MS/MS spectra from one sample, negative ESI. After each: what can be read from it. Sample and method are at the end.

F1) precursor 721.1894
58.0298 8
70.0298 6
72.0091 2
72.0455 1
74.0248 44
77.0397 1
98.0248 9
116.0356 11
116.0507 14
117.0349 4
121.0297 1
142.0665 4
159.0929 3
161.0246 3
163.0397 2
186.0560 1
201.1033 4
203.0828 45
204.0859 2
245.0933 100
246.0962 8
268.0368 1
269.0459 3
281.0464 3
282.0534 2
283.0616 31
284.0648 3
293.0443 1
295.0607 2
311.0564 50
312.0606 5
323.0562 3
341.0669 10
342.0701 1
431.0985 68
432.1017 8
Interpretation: Candidate ion formulas, none certain: C35H33N2O15- (score 0.51, explains 96%). Top candidate: [M-H]- of C35H34N2O15. Under C35H33N2O15-: assigned ions: 431.0985 C21H19O10-, 341.0669 C18H13O7-, 311.0564 C17H11O6-, 283.0616 C16H11O5-, 245.0933 C13H13N2O3-, 203.0828 C11H11N2O2-, 117.0349 C8H5O-, 116.0507 C8H6N-, 116.0356 C4H6NO3-, 98.0248 C4H4NO2-, 74.0248 C2H4NO2-, 70.0298 C3H4NO-, 58.0298 C2H4NO-. CE 27.5.

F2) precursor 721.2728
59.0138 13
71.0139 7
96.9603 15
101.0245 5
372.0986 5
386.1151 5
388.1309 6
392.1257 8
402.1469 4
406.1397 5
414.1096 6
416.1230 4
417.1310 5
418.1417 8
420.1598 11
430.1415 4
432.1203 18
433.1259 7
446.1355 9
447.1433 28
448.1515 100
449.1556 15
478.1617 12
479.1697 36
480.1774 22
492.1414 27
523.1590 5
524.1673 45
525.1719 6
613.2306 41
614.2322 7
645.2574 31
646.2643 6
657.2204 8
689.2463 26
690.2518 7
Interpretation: Candidate ion formulas, none certain: C36H41N4O12- (score 0.10, explains 96%). Neutral losses: CH4O to 689.2463. Fragments with one fitting formula: 101.0245 C4H5O3-, 71.0139 C3H3O2-, 59.0138 C2H3O2-. CE 27.5.

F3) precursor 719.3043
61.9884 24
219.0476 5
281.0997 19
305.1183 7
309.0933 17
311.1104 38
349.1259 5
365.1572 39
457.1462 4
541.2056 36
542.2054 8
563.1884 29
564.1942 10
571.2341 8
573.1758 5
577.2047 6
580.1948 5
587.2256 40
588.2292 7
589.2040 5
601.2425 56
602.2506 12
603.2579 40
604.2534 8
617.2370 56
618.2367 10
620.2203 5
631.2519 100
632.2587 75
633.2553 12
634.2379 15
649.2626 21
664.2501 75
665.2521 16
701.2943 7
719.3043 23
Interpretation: Candidate ion formulas, none certain: C35H47N2O14- (score 0.58, explains 97%). Under C35H47N2O14-: fragment formulas: 701.2943 C35H45N2O13-, 649.2626 C31H41N2O13-, 631.2519 C31H39N2O12-, 618.2367 C34H36NO10-, 617.2370 C30H37N2O12-, 603.2579 C30H39N2O11-, 601.2425 C30H37N2O11-, 589.2040 C28H33N2O12-, 587.2256 C29H35N2O11-, 577.2047 C27H33N2O12-, 573.1758 C32H29O10-, 571.2341 C34H35O8-, 563.1884 C26H31N2O12-, 542.2054 C28H32NO10-, 541.2056 C24H33N2O12-, 457.1462 C19H25N2O11-, 365.1572 C14H25N2O9-, 349.1259 C13H21N2O9-, 311.1104 C10H19N2O9-, 309.0933 C22H13O2-, 305.1183 C20H17O3-, 281.0997 C9H17N2O8-, 219.0476 C3H11N2O9-. CE 27.5.

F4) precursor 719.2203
59.0139 3
61.9883 3
71.0139 2
85.0296 1
89.0397 2
96.9602 4
101.0245 1
113.0248 2
117.0348 5 C8H5O-
132.0220 3
134.0375 87 C8H6O2-•
135.0407 4
148.0532 9
149.0609 6 C9H9O2-
160.0166 8
163.0766 7 C10H11O2-
175.0402 10 C10H7O3-
178.0273 2
179.1084 1
193.0507 100 C10H9O4-
194.0539 5
197.1183 8 C11H17O3-
209.1183 9 C12H17O3-
411.1456 1
439.1598 1
675.2294 1
687.3232 13
688.3292 2
Interpretation: Best ion formula, uncertain: C34H39O17-. CE 27.5.

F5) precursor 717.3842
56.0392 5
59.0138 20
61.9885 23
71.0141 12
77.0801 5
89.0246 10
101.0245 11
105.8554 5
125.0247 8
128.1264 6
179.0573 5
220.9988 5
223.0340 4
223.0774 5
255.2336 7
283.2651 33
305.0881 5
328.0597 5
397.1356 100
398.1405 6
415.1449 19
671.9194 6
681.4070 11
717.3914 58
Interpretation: Neutral losses: HCl to 681.4070. Fragments with one fitting formula: 125.0247 C6H5O3-, 101.0245 C4H5O3-, 89.0246 C3H5O3-, 71.0141 C3H3O2-, 59.0138 C2H3O2-. CE 27.5.

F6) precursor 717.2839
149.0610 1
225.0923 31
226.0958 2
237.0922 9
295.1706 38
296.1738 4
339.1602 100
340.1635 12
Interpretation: Candidate ion formulas, none certain: C30H45N4O16- (score 0.26, explains 100%). CE 27.5.

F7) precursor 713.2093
59.0139 49 C2H3O2-
71.0139 2
88.9881 2
89.0247 1
101.0246 1
113.0245 1
161.0249 2
176.0479 2
179.0353 3
179.0711 1
183.0455 1
194.0586 4
195.0451 2
209.0820 11 C11H13O4-
211.0402 3
223.0403 2
239.0351 14
240.0394 1
267.0300 20
268.0347 3
282.0535 100 C16H10O5-•
283.0582 13
312.0642 3
447.0925 2
491.1352 8 C27H23O9-
492.1388 1
509.1808 1
Interpretation: Best ion formula, uncertain: C35H37O16-. CE 27.5.

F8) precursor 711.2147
59.0139 100 C2H3O2-
60.0171 2
69.9474 1
69.9513 1
71.0139 10 C3H3O2-
73.0295 4
83.0141 2
85.0296 5 C4H5O2-
99.0089 1
101.0245 8 C4H5O3-
113.0244 3
159.0305 1
161.0459 4 C6H9O5-
245.0937 1
269.1033 12 C13H17O6-
300.0290 2
301.0368 2
311.1140 4 C15H19O7-
463.0925 1
505.1031 1
Interpretation: Likely formula C31H38O16 ([M+HCOO]-, ion C32H39O18-). CE 27.5.

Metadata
Organism listed for the study: Amorpha fruticosa
Acquired on: Q Exactive
Project: Reference metabolome of Amorpha fruticosa, several tissues, redundant spectra removed
